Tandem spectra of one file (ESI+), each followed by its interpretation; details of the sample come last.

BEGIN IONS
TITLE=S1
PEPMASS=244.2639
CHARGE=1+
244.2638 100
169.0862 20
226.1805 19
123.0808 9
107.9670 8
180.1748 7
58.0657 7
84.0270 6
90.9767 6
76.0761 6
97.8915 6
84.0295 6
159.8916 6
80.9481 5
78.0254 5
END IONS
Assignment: Composition C15H34NO+; not identified further. A better scan would help confirm this. Observed at 4.3 min.

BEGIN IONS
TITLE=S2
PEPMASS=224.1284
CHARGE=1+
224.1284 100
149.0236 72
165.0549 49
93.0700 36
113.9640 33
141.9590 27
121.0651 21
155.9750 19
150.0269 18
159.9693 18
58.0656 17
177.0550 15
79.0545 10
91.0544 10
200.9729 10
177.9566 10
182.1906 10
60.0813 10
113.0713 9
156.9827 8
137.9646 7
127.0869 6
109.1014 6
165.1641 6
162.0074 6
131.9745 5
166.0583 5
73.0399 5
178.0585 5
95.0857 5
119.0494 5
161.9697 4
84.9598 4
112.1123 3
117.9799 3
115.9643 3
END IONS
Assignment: Composition C12H18NO3+; not identified further. Observed at 4.4 min.

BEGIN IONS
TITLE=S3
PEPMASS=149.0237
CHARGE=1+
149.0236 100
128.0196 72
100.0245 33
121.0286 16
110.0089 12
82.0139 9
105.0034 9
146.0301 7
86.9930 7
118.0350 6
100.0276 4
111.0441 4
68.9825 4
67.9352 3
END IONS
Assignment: Composition C8H5O3+; not identified further. A better scan would help confirm this. Observed at 4.4 min.
